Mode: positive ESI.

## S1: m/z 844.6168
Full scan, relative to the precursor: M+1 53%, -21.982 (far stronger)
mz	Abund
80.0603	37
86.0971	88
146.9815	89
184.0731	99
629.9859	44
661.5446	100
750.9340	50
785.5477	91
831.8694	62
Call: Ion formula probably C48H88NNaO7P+. Retention 187 s. CE 30.
Fragment ions: 785.5477: C45H79NaO7P+ (loss of C3H9N); 146.9815: C2H5NaO4P+; 86.0971: C5H12N+

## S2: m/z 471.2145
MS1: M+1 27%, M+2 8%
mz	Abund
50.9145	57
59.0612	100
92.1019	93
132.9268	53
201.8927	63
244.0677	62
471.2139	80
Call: Composition C28H32NaO5+; not identified further. Another ion of the same compound would help confirm this. Some main peaks are unassigned, so the spectrum may be mixed. Retention 203 s. CE 30.

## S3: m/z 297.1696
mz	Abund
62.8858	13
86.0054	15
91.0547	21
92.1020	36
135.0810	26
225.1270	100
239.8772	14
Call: Ion formula probably C16H25O5+. Another ion of the same compound would help confirm this. The spectrum may be mixed. Retention 231 s. CE 30.

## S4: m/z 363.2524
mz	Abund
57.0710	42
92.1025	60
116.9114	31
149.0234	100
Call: Ion formula probably C22H35O4+. Class: Benzene and substituted derivatives. The spectrum may be mixed. Retention 251 s. CE 30.
Ranked candidates for C22H34O4 [M+H]+: Diisoheptyl phthalate, CC(C)CCCCOC(=O)c1ccccc1C(=O)OCCCCC(C)C 0.30; Diheptyl phthalate, CCCCCCCOC(=O)c1ccccc1C(=O)OCCCCCCC 0.08; not listed 0.62
Fragment ions: 149.0234: C8H5O3+; 57.0710: C4H9+

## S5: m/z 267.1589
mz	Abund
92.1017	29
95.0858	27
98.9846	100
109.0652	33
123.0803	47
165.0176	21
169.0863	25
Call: Composition C15H23O4+; not identified further. Some main peaks are unassigned, so the spectrum may be mixed. The spectrum may be mixed. Retention 252 s. CE 30.

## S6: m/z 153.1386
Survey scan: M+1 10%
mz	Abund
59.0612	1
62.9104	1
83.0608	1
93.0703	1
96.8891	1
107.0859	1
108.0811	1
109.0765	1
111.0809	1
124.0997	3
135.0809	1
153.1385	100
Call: Ion formula probably C9H17N2+. Retention 300 s. CE 30.
Fragment ions: 153.1385: precursor; 109.0765: C6H9N2+ (loss of C3H8); 108.0811: C7H10N+ (loss of C2H7N); 107.0859: C8H11+ (loss of CH6N2); 93.0703: C7H9+ (loss of C2H8N2); 83.0608: C4H7N2+ (loss of C5H10); 59.0612: C2H7N2+ (loss of C7H10)

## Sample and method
Species: Homo sapiens
Acquired on: Thermo Q Exactive Orbitrap
Study design: Human CD34+ derived erythroid cells were CRISPR edited to delete GLUT1 (SLC2A1) or given a non-targeting guide, then differentiated into reticulocytes. Metabolomics and lipidomics were run to find metabolic changes from GLUT1 absence.
Sample metadata: material: cultured CD34+-derived reticulocytes; extract: MeOH:MeCN:H2O (5:3:2); method: lipidomics, positive mode
Title: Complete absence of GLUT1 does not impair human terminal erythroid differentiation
